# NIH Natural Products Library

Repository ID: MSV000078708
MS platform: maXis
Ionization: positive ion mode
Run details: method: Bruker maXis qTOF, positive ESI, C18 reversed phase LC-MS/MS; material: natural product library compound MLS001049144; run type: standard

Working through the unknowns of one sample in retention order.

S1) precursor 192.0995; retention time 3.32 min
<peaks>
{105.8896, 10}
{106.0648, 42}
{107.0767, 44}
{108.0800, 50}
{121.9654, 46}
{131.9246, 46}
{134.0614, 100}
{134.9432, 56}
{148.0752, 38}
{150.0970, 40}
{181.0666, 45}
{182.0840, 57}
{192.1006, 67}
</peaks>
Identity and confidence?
Best ion formula, uncertain: C11H14NO2+. A better scan would help confirm this. Much of the strong signal is not assigned to this ion.

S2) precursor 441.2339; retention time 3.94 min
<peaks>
{100.0813, 31}
{134.0499, 35}
{145.1327, 38} C7H17N2O+
{151.0495, 31} C7H7N2O2+
{255.1018, 100} C16H15O3+
{275.0415, 35}
{285.9073, 34}
{288.1563, 35}
{296.1472, 36}
{297.1138, 56} C18H17O4+
{354.1696, 72} C21H24NO4+ loss of C4H9NO
{354.2098, 35}
{355.1853, 40} C24H23N2O+ loss of CH10O4
{361.9001, 31}
</peaks>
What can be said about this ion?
Tentatively Cc1oc2c(C)c3oc(=O)c(CCC(=O)NCCCN4CCOCC4)c(C)c3cc2c1C or a related isomer (C25H32N2O5, [M+H]+). Likely class: Coumarins and derivatives. A better scan would help confirm this.
Candidates for C25H32N2O5 [M+H]+, with the chance of each: Cc1oc2c(C)c3oc(=O)c(CCC(=O)NCCCN4CCOCC4)c(C)c3cc2c1C, p=0.31; something else, p=0.69

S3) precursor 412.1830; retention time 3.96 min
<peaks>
{130.0636, 100}
{166.1290, 20}
{191.1175, 19} C11H15N2O+
{201.0650, 42} C11H9N2O2+
{203.0815, 21} C11H11N2O2+
{212.1344, 26}
{215.0898, 22}
{240.9128, 20}
{271.1409, 22}
{288.3323, 23}
{310.1639, 23}
{346.9174, 21}
{350.1613, 21}
{356.2244, 22}
</peaks>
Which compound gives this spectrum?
Best ion formula, uncertain: C22H26N3O5+. A better scan would help confirm this.

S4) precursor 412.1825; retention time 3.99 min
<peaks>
{116.0708, 79} C5H10NO2+
{118.9381, 41}
{130.0675, 55}
{131.0734, 46}
{132.0848, 38}
{179.9981, 41}
{187.0840, 43}
{200.9233, 43}
{203.0873, 44} C16H11+
{212.1270, 73}
{274.9231, 39}
{297.1223, 100} C17H17N2O3+
{298.1238, 38}
{315.1438, 44}
</peaks>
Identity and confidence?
Best ion formula, uncertain: C22H26N3O5+. A better scan would help confirm this.

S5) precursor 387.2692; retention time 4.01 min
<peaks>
{131.0050, 19}
{148.9971, 13}
{178.1218, 35}
{182.0520, 13}
{196.9203, 18}
{205.1298, 100} C10H18N2NaO+
{206.1391, 14}
{223.1401, 20} C10H20N2NaO2+
{245.0858, 19}
{265.1703, 16}
{271.1115, 15}
{272.9202, 18}
{341.2433, 16}
{367.7472, 19}
</peaks>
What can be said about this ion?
Best ion formula, uncertain: C20H36N4NaO2+. A better scan would help confirm this.

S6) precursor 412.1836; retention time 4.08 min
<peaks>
{114.0554, 17} C5H8NO2+
{116.0716, 41} C5H10NO2+
{117.0743, 17}
{128.0535, 18}
{130.0663, 100} C9H8N+
{130.1064, 20}
{146.0541, 16}
{158.0623, 19} C10H8NO+
{168.1411, 19}
{212.1273, 27} C11H18NO3+
{213.1327, 18}
{246.8149, 16}
{255.1324, 18} C12H19N2O4+
{344.0430, 17}
</peaks>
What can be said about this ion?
Best ion formula, uncertain: C22H26N3O5+. A better scan would help confirm this.

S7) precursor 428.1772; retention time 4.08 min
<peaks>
{96.0821, 38} C6H10N+
{116.0736, 48}
{127.0756, 37} C7H11O2+
{146.0606, 100} C9H8NO+
{147.0646, 33}
{158.0636, 37}
{186.9477, 43}
{199.0935, 41} C5H15N2O6+
{204.9035, 36}
{209.1331, 43} C16H17+
{217.0653, 85} C16H9O+
{269.1325, 38} C21H17+
{270.1128, 34} C16H16NO3+
{313.1194, 51} C17H17N2O4+
</peaks>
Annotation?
Best ion formula, uncertain: C22H26N3O6+. A better scan would help confirm this.

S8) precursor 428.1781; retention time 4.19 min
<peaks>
{116.0723, 36} C5H10NO2+
{130.0657, 26} C9H8N+
{146.0602, 100} C9H8NO+
{147.0654, 28}
{158.0572, 26} C5H8N3O3+
{217.0661, 81} C16H9O+
{218.0637, 23}
{241.0840, 39}
{255.0961, 24} C11H15N2O5+
{269.1305, 26}
{282.1092, 34} C12H16N3O5+
{295.1063, 24}
{313.1226, 27}
{314.1183, 25} C21H16NO2+
</peaks>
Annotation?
Best ion formula, uncertain: C22H26N3O6+. A better scan would help confirm this.

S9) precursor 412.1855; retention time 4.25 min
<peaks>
{99.1258, 36}
{116.0736, 61}
{130.0703, 28}
{132.0830, 29} C9H10N+
{159.0688, 29}
{187.0880, 100} C11H11N2O+
{188.0950, 29}
{195.8630, 28}
{202.0621, 34} C10H8N3O2+
{204.0872, 33} C8H14NO5+
{222.9449, 37}
{255.1093, 51}
{267.2059, 36}
{354.1688, 31} C21H24NO4+ loss of CH2N2O
</peaks>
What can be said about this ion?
Best ion formula, uncertain: C22H26N3O5+. A better scan would help confirm this.

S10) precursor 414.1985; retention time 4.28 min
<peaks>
{116.0714, 62} C5H10NO2+
{130.0678, 63}
{132.0810, 51} C9H10N+
{158.0634, 30}
{187.0851, 82}
{197.0737, 24} C12H9N2O+
{203.0839, 100}
{227.1111, 23}
{255.1020, 77} C16H15O3+
{255.1495, 30} C16H19N2O+
{271.1465, 59}
{297.1116, 31} C18H17O4+
{299.1416, 92} C17H19N2O3+
{354.1645, 43}
</peaks>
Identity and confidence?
Tentatively O=C(O)C1CCCN1C(=O)CCCCCN1C(=O)C2Cc3ccccc3CN2C1=O or a related isomer (C22H27N3O5, [M+H]+). Likely class: Carboxylic acids and derivatives.
Candidates for C22H27N3O5 [M+H]+, with the chance of each: O=C(O)C1CCCN1C(=O)CCCCCN1C(=O)C2Cc3ccccc3CN2C1=O, p=0.42; O=C(O)C1CCCN1C(=O)CCCCCn1c(O)c2n(c1=O)Cc1ccccc1C2, p=0.16; something else, p=0.42

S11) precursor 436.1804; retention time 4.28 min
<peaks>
{138.0450, 28}
{151.8847, 29}
{179.0884, 36}
{189.1035, 32} C11H13N2O+
{197.0513, 30}
{227.1127, 26}
{241.1134, 31}
{256.1090, 28}
{296.1300, 27}
{297.1123, 43}
{339.1293, 74} C17H20N2NaO4+ loss of C5H7NO
{339.1660, 44} C18H24N2NaO3+ loss of C4H3NO2
{354.1695, 30}
{436.1842, 100} C22H27N3NaO5+ (precursor)
</peaks>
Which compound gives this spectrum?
Likely O=C(O)C1CCCN1C(=O)CCCCCN1C(=O)C2Cc3ccccc3CN2C1=O (C22H27N3O5, [M+Na]+). Likely class: Carboxylic acids and derivatives. Another ion of the same compound would help confirm this.

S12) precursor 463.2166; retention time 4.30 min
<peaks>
{128.1052, 10}
{151.0861, 8}
{160.0403, 8} C9H6NO2+
{255.0559, 8}
{256.0963, 7}
{261.0956, 7}
{287.1470, 7} C21H19O+
{288.8527, 11}
{307.0867, 7}
{319.1053, 16} C17H16N2NaO3+
{331.1382, 11}
{434.1770, 7}
{436.8228, 8}
{463.2189, 100} C25H32N2NaO5+ (precursor)
</peaks>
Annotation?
Tentatively Cc1oc2c(C)c3oc(=O)c(CCC(=O)NCCCN4CCOCC4)c(C)c3cc2c1C or a related isomer (C25H32N2O5, [M+Na]+). Another ion of the same compound would help confirm this.

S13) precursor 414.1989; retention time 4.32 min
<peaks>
{116.0703, 57} C5H10NO2+
{130.0657, 32} C9H8N+
{131.0719, 17} C6H11O3+
{132.0810, 56} C9H10N+
{158.0600, 27} C10H8NO+
{160.0741, 13}
{185.0682, 13}
{187.0891, 72} C11H11N2O+
{188.0897, 13}
{203.0813, 100} C11H11N2O2+
{204.0875, 22}
{215.0856, 18} C17H11+
{271.1434, 27} C16H19N2O2+
{299.1390, 31} C17H19N2O3+
</peaks>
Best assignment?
[M+H]+ of C22H27N3O5; best candidate, uncertain: O=C(O)C1CCCN1C(=O)CCCCCN1C(=O)C2Cc3ccccc3CN2C1=O. Likely class: Carboxylic acids and derivatives.
Candidates for C22H27N3O5 [M+H]+, with the chance of each: O=C(O)C1CCCN1C(=O)CCCCCN1C(=O)C2Cc3ccccc3CN2C1=O, p=0.62; something else, p=0.38

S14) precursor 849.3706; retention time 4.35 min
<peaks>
{352.0252, 8}
{354.1697, 9}
{412.1597, 10}
{417.9540, 9}
{436.1875, 100}
{437.1870, 20}
{438.1927, 12}
{441.2344, 9}
{454.1794, 11}
{463.2215, 23}
{542.8609, 8}
{570.1279, 9}
{765.3212, 11}
{833.3414, 10} C43H50N6NaO10+ loss of CH4
</peaks>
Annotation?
[2M+Na]+ of C22H27N3O5; best candidate, uncertain: O=C(O)C1CCCN1C(=O)CCCCCN1C(=O)C2Cc3ccccc3CN2C1=O. Another ion of the same compound would help confirm this.

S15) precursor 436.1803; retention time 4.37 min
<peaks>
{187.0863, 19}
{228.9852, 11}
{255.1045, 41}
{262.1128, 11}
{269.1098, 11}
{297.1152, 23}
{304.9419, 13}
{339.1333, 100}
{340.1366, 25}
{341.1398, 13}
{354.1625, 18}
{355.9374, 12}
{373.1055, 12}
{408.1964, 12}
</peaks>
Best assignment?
[M+Na]+ of C22H27N3O5; best candidate, uncertain: O=C(O)C1CCCN1C(=O)CCCCCN1C(=O)C2Cc3ccccc3CN2C1=O. Likely class: Carboxylic acids and derivatives. Another ion of the same compound would help confirm this.

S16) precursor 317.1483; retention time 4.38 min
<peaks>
{105.0678, 14} C3H9N2O2+
{115.0160, 19} C3H3N2O3+
{130.0658, 67} C9H8N+
{132.0837, 29}
{144.0817, 16} C10H10N+
{158.0618, 16} C10H8NO+
{187.0885, 67} C11H11N2O+
{193.0459, 17}
{201.0442, 18}
{203.0805, 100} C11H11N2O2+
{247.0868, 15} C16H11N2O+ loss of CH10O3
{271.0957, 14} C16H15O4+ loss of CH6N2
{272.1444, 21}
{273.1040, 24}
</peaks>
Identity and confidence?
Best ion formula, uncertain: C17H21N2O4+.
Candidates for C17H20N2O4 [M+H]+, with the chance of each: O=C(O)CCCCCN1C(=O)C2Cc3ccccc3CN2C1=O, p=0.38; something else, p=0.62

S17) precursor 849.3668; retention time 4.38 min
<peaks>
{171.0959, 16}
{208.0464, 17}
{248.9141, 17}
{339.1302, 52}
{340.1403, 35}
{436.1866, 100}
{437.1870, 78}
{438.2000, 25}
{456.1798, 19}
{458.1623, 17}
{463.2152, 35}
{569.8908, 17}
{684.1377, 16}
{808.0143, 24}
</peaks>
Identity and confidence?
[2M+Na]+ of C22H27N3O5; best candidate, uncertain: O=C(O)C1CCCN1C(=O)CCCCCN1C(=O)C2Cc3ccccc3CN2C1=O. Another ion of the same compound would help confirm this.

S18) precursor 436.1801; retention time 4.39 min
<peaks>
{138.0530, 24}
{141.0521, 6}
{165.0251, 6}
{201.0584, 6}
{241.0826, 7}
{249.9358, 7}
{297.1256, 10}
{312.3477, 8}
{338.0042, 7}
{339.1348, 95}
{339.1751, 7} C20H23N2O3+ loss of C2H4NNaO2
{340.1351, 13}
{357.1414, 6}
{436.1865, 100} C22H27N3NaO5+ (precursor)
</peaks>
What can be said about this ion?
[M+Na]+ of C22H27N3O5; best candidate, uncertain: O=C(O)C1CCCN1C(=O)CCCCCN1C(=O)C2Cc3ccccc3CN2C1=O. Likely class: Carboxylic acids and derivatives. Another ion of the same compound would help confirm this.

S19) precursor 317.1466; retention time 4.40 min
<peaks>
{118.9293, 30}
{130.0655, 58} C9H8N+
{131.0670, 86}
{132.0807, 53} C9H10N+
{133.1091, 37}
{159.0613, 27}
{170.0588, 30} C11H8NO+
{187.0865, 100} C11H11N2O+
{188.0868, 37}
{203.0820, 63} C11H11N2O2+
{204.0906, 62}
{230.0527, 34}
{246.0993, 28}
{274.1115, 36}
</peaks>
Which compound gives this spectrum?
[M+H]+ of C17H20N2O4; best candidate, uncertain: O=C(O)CCCCCN1C(=O)C2Cc3ccccc3CN2C1=O. A better scan would help confirm this.
Candidates for C17H20N2O4 [M+H]+, with the chance of each: O=C(O)CCCCCN1C(=O)C2Cc3ccccc3CN2C1=O, p=0.64; something else, p=0.36

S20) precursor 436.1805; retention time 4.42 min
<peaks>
{116.0685, 5}
{175.0761, 6} C11H11O2+
{177.8469, 5}
{185.1289, 5}
{187.0785, 6}
{241.0209, 5} C10H6N2NaO4+
{259.9554, 6}
{295.0968, 6}
{339.1327, 68}
{340.1320, 9}
{363.2191, 5}
{392.1917, 5} C21H27N3NaO3+ loss of CO2
{408.1549, 7} C20H23N3NaO5+ loss of C2H4
{436.1863, 100} C22H27N3NaO5+ (precursor)
</peaks>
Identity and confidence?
Likely formula C22H27N3O5 ([M+Na]+, ion C22H27N3NaO5+). Another ion of the same compound would help confirm this.

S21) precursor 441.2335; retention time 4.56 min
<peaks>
{171.0726, 14}
{181.0167, 13}
{204.8836, 13}
{241.1383, 15}
{255.1035, 100} C16H15O3+
{256.1001, 25} C15H14NO3+
{269.1206, 13} C17H17O3+
{297.1129, 15} C18H17O4+
{297.1620, 13}
{298.1117, 21} C17H16NO4+
{354.1710, 56} C21H24NO4+ loss of C4H9NO
{355.1635, 12} C20H23N2O4+ loss of C5H10O
{355.1855, 17} C24H23N2O+ loss of CH10O4
{414.1346, 13}
</peaks>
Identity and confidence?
[M+H]+ of C25H32N2O5; best candidate, uncertain: Cc1oc2c(C)c3oc(=O)c(CCC(=O)NCCCN4CCOCC4)c(C)c3cc2c1C. Likely class: Coumarins and derivatives.
Candidates for C25H32N2O5 [M+H]+, with the chance of each: Cc1oc2c(C)c3oc(=O)c(CCC(=O)NCCCN4CCOCC4)c(C)c3cc2c1C, p=0.52; something else, p=0.48

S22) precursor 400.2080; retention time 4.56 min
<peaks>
{109.1025, 34} C8H13+
{122.0952, 29} C8H12N+
{136.1133, 76} C9H14N+
{137.1237, 29}
{138.1293, 100} C9H16N+
{145.0658, 28} C10H9O+
{164.1364, 54}
{165.1479, 40}
{171.0960, 33}
{192.0821, 26} C14H10N+
{193.1422, 41} C9H21O4+
{217.0898, 81}
{263.0934, 27} C14H15O5+
{272.0198, 27}
</peaks>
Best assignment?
Tentatively Cc1cc(=O)oc2c(C)c(OC(C)C(=O)N3CCC4(O)CCCCC4C3)ccc12 or a related isomer (C23H29NO5, [M+H]+). Likely class: Coumarins and derivatives.
Candidates for C23H29NO5 [M+H]+, with the chance of each: Cc1cc(=O)oc2c(C)c(OC(C)C(=O)N3CCC4(O)CCCCC4C3)ccc12, p=0.42; CCc1cc(=O)oc2cc(OC(C)C(=O)N3CCC4(O)CCCCC4C3)ccc12, p=0.04; something else, p=0.54

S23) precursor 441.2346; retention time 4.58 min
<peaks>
{101.9456, 15}
{107.9642, 18}
{152.8897, 15}
{227.1078, 15} C15H15O2+
{255.1023, 100} C16H15O3+
{256.1026, 35}
{269.1104, 24}
{283.0976, 17} C17H15O4+
{296.1309, 35} C18H18NO3+
{297.1115, 26} C18H17O4+
{298.1184, 16}
{354.1689, 57} C21H24NO4+ loss of C4H9NO
{355.1782, 24}
{441.2290, 22}
</peaks>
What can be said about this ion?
Likely Cc1oc2c(C)c3oc(=O)c(CCC(=O)NCCCN4CCOCC4)c(C)c3cc2c1C (C25H32N2O5, [M+H]+). Likely class: Coumarins and derivatives.
Candidates for C25H32N2O5 [M+H]+, with the chance of each: Cc1oc2c(C)c3oc(=O)c(CCC(=O)NCCCN4CCOCC4)c(C)c3cc2c1C, p=0.82; something else, p=0.18

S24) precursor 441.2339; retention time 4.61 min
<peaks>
{182.1296, 20}
{234.9049, 21}
{243.2133, 22} C18H27+
{254.1317, 22}
{255.0974, 88} C11H15N2O5+
{256.1094, 19}
{272.8804, 17}
{297.1118, 37} C18H17O4+
{297.1393, 26}
{298.1232, 18}
{299.1310, 21} C18H19O4+
{354.1726, 100} C21H24NO4+ loss of C4H9NO
{423.2198, 18}
{441.2295, 22}
</peaks>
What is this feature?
[M+H]+ of C25H32N2O5; best candidate, uncertain: Cc1oc2c(C)c3oc(=O)c(CCC(=O)NCCCN4CCOCC4)c(C)c3cc2c1C.
Candidates for C25H32N2O5 [M+H]+, with the chance of each: Cc1oc2c(C)c3oc(=O)c(CCC(=O)NCCCN4CCOCC4)c(C)c3cc2c1C, p=0.58; something else, p=0.42

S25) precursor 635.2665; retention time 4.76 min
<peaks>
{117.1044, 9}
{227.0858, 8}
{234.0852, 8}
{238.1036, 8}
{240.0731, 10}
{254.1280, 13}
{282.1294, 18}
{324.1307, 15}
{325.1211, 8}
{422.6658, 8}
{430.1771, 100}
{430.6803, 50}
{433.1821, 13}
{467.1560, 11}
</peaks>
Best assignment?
By mass alone: 117.1044 C5H13N2O+. No confident formula. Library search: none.

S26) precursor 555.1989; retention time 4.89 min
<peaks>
{247.0915, 2} C13H15N2OS+
{255.1140, 9}
{273.1052, 5}
{295.0930, 4}
{296.0919, 2}
{309.1271, 1}
{323.0778, 2}
{378.1199, 2}
{422.1308, 1}
{426.1266, 10}
{427.1287, 3}
{429.1533, 2}
{553.1961, 2}
{555.2059, 100} C29H32N4NaO4S+ (precursor)
</peaks>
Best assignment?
Tentatively CSCCC(NC(=O)C1Cc2c([nH]c3ccccc23)C2c3ccccc3C(=O)N12)C(=O)NCC1CCCO1 or a related isomer (C29H32N4O4S, [M+Na]+). Another ion of the same compound would help confirm this.

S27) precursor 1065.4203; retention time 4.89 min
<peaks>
{102.0926, 28} C5H12NO+
{271.0903, 11}
{273.1036, 82}
{274.1063, 28}
{301.0993, 24}
{356.1401, 65}
{357.1447, 10}
{404.1451, 100}
{405.1468, 19}
{406.1452, 6}
{432.1398, 21}
{433.1423, 7}
{533.2249, 29}
{534.2324, 6}
</peaks>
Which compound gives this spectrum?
[2M+H]+ of C29H32N4O4S; probably CSCCC(NC(=O)C1Cc2c([nH]c3ccccc23)C2c3ccccc3C(=O)N12)C(=O)NCC1CCCO1 or a near isomer. Another ion of the same compound would help confirm this.

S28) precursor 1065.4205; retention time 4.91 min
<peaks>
{102.0925, 25} C5H12NO+
{271.0883, 17}
{273.1035, 100}
{274.1046, 15}
{285.1017, 10}
{301.0971, 24}
{356.1417, 35}
{357.1403, 17}
{404.1433, 83}
{405.1486, 24}
{406.1522, 9}
{432.1392, 15}
{533.2186, 27}
{534.2249, 9}
</peaks>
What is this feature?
[2M+H]+ of C29H32N4O4S; probably CSCCC(NC(=O)C1Cc2c([nH]c3ccccc23)C2c3ccccc3C(=O)N12)C(=O)NCC1CCCO1 or a near isomer. Another ion of the same compound would help confirm this.

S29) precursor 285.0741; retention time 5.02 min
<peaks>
{116.0664, 7}
{140.0610, 7}
{145.0608, 7}
{146.0645, 7}
{151.0534, 12} C12H7+
{168.0012, 9}
{168.0595, 8}
{169.0651, 9} C12H9O+
{179.0505, 15} C13H7O+
{222.1402, 6}
{242.0573, 10}
{269.0374, 8}
{270.0539, 100}
{271.0560, 22}
</peaks>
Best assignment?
Tentatively wogonin, COc1c(O)cc(O)c2c(=O)cc(-c3ccccc3)oc12 or a related isomer (C16H12O5, [M+H]+). Likely class: Flavonoids.
Candidates for C16H12O5 [M+H]+, with the chance of each: wogonin, COc1c(O)cc(O)c2c(=O)cc(-c3ccccc3)oc12, p=0.26; 7-methoxy-6,8-dihydroxyflavone, COc1c(O)cc2c(=O)cc(-c3ccccc3)oc2c1O, p=0.11; Oroxylin A, COc1c(O)cc2oc(-c3ccccc3)cc(=O)c2c1O, p=0.06; something else, p=0.57
